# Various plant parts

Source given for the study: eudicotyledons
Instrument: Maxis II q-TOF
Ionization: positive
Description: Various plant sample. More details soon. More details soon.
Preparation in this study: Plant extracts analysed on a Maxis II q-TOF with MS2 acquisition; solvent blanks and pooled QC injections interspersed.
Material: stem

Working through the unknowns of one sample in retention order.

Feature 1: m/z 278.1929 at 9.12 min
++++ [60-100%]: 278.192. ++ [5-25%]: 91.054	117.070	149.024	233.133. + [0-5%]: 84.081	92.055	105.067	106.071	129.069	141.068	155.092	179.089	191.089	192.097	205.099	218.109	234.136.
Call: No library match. Candidate ion formulas, none certain: C20H24N+ (score 0.35, explains 63%); C17H28NS+ (score 0.34, explains 66%). Neutral losses: C2H7N to 233.133. Low-mass fragments fit 84.081 C5H10N+.

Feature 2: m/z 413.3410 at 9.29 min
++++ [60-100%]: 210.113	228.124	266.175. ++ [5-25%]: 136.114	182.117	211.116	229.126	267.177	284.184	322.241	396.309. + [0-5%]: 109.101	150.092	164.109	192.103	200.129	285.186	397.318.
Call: Likely formula C23H41NO4 ([M+NH4]+, ion C23H45N2O4+).
Peak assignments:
  182.117: C10H16NO2+
  210.113: C11H16NO3+
  228.124: C11H18NO4+ loss of C12H27N
  284.184: C15H26NO4+ loss of C8H19N
  396.309: C23H42NO4+ loss of NH3

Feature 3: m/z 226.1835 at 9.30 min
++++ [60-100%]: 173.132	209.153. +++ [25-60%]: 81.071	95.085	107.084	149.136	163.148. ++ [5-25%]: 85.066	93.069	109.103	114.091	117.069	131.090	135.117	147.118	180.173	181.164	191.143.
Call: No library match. Formula: undetermined. Low-mass fragments fit 81.071 C6H9+.

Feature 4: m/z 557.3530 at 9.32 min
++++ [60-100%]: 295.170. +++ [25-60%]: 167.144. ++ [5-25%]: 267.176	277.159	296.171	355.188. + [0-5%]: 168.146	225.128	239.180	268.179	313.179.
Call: Best ion formula, uncertain: C32H49N2O6+. This ion alone may not settle the call.
Peak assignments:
  167.144: C11H19O+
  267.176: C19H23O+
  277.159: C20H21O+

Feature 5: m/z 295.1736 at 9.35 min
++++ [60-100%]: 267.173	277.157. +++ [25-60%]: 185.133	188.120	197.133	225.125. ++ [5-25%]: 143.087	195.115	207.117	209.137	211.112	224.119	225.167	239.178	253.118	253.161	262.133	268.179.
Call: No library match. Formula: undetermined. Neutral losses: C2H2O to 253.161.

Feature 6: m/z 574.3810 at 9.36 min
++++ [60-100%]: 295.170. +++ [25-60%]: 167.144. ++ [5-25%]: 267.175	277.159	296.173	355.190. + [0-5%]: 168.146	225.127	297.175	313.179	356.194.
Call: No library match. Candidate ion formulas, none certain: C30H57NO7P+ (score 0.08, explains 96%).

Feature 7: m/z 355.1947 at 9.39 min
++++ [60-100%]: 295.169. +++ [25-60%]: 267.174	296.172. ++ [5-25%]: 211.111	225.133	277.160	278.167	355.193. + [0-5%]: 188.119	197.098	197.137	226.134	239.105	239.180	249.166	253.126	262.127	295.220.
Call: Likely formula C22H26O4 ([M+H]+, ion C22H27O4+).
Peak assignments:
  211.111: C15H15O+ loss of C7H12O3
  239.180: C18H23+ loss of C4H4O4
  267.174: C19H23O+ loss of C3H4O3
  277.160: C20H21O+ loss of C2H6O3
  355.193: precursor

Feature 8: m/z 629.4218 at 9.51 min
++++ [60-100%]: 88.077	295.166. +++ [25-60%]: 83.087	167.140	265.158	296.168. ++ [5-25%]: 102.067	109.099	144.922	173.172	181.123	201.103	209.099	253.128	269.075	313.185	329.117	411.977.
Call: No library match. Formula: undetermined. Low-mass fragments fit 88.077 C4H10NO+, 83.087 C6H11+.

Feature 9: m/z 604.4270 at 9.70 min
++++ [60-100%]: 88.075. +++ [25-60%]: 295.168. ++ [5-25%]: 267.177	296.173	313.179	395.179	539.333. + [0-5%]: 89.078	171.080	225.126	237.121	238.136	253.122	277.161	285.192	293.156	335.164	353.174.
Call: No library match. Candidate ion formulas, none certain: C32H63NO7P+ (score 0.09, explains 86%). Low-mass fragments fit 88.075 C4H10NO+.

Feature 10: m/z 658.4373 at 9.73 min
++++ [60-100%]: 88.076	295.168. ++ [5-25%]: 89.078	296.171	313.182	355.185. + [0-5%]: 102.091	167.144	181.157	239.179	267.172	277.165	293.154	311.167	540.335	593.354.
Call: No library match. Candidate ion formulas, none certain: C31H64NO13+ (score 0.16, explains 89%). Low-mass fragments fit 88.076 C4H10NO+.

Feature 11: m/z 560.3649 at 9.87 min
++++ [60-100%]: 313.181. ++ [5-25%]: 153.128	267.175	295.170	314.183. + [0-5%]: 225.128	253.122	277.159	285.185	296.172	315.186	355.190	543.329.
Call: Best ion formula, uncertain: C32H50NO7+.
Peak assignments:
  153.128: C10H17O+
  267.175: C19H23O+
  313.181: C20H25O3+
  355.190: C22H27O4+

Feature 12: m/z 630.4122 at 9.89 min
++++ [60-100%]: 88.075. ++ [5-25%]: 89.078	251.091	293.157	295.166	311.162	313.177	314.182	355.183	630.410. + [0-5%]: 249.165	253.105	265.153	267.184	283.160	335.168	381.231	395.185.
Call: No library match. Candidate ion formulas, none certain: C33H61NO8P+ (score 0.17, explains 92%). Low-mass fragments fit 88.075 C4H10NO+.

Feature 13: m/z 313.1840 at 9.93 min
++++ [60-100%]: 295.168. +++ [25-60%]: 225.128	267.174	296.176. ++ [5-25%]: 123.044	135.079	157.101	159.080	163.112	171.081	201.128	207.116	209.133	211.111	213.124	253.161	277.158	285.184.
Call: Best ion formula, uncertain: C20H25O3+.
Peak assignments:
  123.044: C7H7O2+ loss of C13H18O
  135.079: C9H11O+ loss of C11H14O2
  157.101: C12H13+ loss of C8H12O3
  159.080: C11H11O+ loss of C9H14O2
  163.112: C11H15O+ loss of C9H10O2
  171.081: C12H11O+ loss of C8H14O2
  201.128: C14H17O+ loss of C6H8O2
  207.116: C16H15+ loss of C4H10O3
  209.133: C16H17+ loss of C4H8O3
  211.111: C15H15O+ loss of C5H10O2
  225.128: C16H17O+ loss of C4H8O2
  253.161: C18H21O+ loss of C2H4O2
  267.174: C19H23O+ loss of CH2O2
  277.158: C20H21O+ loss of 2 H2O
  285.184: C19H25O2+ loss of CO

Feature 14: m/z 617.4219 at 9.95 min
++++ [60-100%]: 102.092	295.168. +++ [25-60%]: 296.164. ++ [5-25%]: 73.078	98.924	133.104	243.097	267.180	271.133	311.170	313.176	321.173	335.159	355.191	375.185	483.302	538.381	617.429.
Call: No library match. Formula: undetermined. Low-mass fragments fit 73.078 C3H9N2+.

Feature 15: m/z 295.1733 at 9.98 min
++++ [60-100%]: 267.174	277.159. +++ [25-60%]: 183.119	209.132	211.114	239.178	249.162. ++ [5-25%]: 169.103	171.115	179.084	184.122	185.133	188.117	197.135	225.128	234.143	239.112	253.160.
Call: Best ion formula, uncertain: C20H23O2+.
Peak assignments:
  171.115: C13H15+ loss of C7H8O2
  179.084: C14H11+ loss of C6H12O2
  183.119: C14H15+ loss of C6H8O2
  185.133: C14H17+ loss of C6H6O2
  209.132: C16H17+ loss of C4H6O2
  225.128: C16H17O+ loss of C4H6O
  239.178: C18H23+ loss of C2O2
  249.162: C19H21+ loss of CH2O2
  253.160: C18H21O+ loss of C2H2O
  267.174: C19H23O+ loss of CO
  277.159: C20H21O+ loss of H2O

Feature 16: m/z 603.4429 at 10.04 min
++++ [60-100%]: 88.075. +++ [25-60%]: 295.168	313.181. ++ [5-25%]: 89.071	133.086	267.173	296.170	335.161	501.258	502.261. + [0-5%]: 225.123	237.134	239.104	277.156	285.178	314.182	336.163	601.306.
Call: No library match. Formula: undetermined. Low-mass fragments fit 89.071 C3H9N2O+, 88.075 C4H10NO+.

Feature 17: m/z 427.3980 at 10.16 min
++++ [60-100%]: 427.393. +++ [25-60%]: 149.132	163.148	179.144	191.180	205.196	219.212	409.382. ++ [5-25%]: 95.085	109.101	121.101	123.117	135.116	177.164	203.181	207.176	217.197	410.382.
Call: Best ion formula, uncertain: C30H51O+. This scan alone may not settle the call.
Peak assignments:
  95.085: C7H11+
  109.101: C8H13+
  121.101: C9H13+
  123.117: C9H15+
  135.116: C10H15+
  149.132: C11H17+
  163.148: C12H19+
  177.164: C13H21+
  179.144: C12H19O+
  191.180: C14H23+
  203.181: C15H23+
  205.196: C15H25+
  207.176: C14H23O+
  217.197: C16H25+
  219.212: C16H27+
  409.382: C30H49+ loss of H2O
  427.393: precursor

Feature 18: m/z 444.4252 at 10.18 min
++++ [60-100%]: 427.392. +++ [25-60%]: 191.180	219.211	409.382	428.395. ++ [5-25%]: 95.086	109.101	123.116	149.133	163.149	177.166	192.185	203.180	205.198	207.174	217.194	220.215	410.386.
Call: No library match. Formula: undetermined. Low-mass fragments fit 163.149 C12H19+, 149.133 C11H17+, 109.101 C8H13+.

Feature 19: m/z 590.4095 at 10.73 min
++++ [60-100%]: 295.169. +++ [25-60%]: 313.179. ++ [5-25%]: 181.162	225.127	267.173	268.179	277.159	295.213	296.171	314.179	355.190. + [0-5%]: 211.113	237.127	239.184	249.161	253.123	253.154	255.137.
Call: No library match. Candidate ion formulas, none certain: C31H60NO7S+ (score 0.16, explains 91%).

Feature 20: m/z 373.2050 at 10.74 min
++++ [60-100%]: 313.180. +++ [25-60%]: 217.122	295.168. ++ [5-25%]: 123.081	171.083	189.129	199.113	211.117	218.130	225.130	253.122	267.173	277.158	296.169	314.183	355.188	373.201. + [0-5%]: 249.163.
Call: Likely formula C22H28O5 ([M+H]+, ion C22H29O5+).
Peak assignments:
  123.081: C8H11O+
  189.129: C13H17O+ loss of C9H12O4
  199.113: C14H15O+ loss of C8H14O4
  217.122: C14H17O2+ loss of C8H12O3
  249.163: C19H21+ loss of C3H8O5
  253.122: C17H17O2+ loss of C5H12O3
  267.173: C19H23O+ loss of C3H6O4
  277.158: C20H21O+ loss of C2H8O4
  313.180: C20H25O3+ loss of C2H4O2
  355.188: C22H27O4+ loss of H2O
  373.201: precursor

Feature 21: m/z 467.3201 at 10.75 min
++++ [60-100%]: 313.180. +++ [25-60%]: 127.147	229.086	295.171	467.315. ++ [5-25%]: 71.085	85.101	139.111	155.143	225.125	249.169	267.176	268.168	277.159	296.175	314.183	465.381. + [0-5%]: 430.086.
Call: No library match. Formula: undetermined. Low-mass fragments fit 127.147 C9H19+, 85.101 C6H13+, 71.085 C5H11+.

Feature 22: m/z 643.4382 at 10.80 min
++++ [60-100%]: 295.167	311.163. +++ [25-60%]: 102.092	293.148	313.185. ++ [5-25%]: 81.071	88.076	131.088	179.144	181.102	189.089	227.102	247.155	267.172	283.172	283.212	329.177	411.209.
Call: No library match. Formula: undetermined. Low-mass fragments fit 88.076 C4H10NO+, 81.071 C6H9+.

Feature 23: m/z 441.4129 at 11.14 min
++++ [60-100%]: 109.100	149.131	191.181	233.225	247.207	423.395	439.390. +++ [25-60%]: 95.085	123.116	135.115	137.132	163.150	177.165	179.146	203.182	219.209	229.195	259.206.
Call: Likely formula C31H52O ([M+H]+, ion C31H53O+).
Peak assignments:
  95.085: C7H11+
  109.100: C8H13+
  123.116: C9H15+
  135.115: C10H15+
  137.132: C10H17+
  149.131: C11H17+
  177.165: C13H21+
  191.181: C14H23+
  219.209: C16H27+
  229.195: C17H25+
  233.225: C17H29+
  247.207: C17H27O+ loss of C14H26
  259.206: C18H27O+ loss of C13H26
  423.395: C31H51+ loss of H2O

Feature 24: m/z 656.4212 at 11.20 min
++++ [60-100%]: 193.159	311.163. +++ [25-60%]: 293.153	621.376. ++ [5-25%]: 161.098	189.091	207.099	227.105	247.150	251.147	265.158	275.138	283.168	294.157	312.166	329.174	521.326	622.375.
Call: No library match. Candidate ion formulas, none certain: C31H62NO13+ (score 0.21, explains 96%).

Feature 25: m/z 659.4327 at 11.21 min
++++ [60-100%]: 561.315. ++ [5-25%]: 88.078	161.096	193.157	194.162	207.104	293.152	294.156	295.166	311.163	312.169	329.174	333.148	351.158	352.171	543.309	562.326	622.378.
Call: [M+H]+ of C42H58O6, probably Fucoxanthin, CC(=O)OC1CC(C)(C)C(=C=CC(C)=CC=CC(C)=CC=CC=C(C)C=CC=C(C)C(=O)CC23OC2(C)CC(O)CC3(C)C)C(C)(O)C1. This scan alone may not settle the call.
Ranked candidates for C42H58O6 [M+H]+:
  Fucoxanthin, CC(=O)OC1CC(C)(C)C(=C=CC(C)=CC=CC(C)=CC=CC=C(C)C=CC=C(C)C(=O)CC23OC2(C)CC(O)CC3(C)C)C(C)(O)C1 (0.71)
  none of these (0.29)
Peak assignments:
  161.096: C11H13O+
  193.157: C13H21O+
  207.104: C12H15O3+
  293.152: C20H21O2+
  311.163: C20H23O3+
  329.174: C20H25O4+
  333.148: C22H21O3+
  351.158: C22H23O4+
  543.309: C35H43O5+ loss of C7H16O
  561.315: C35H45O6+ loss of C7H14
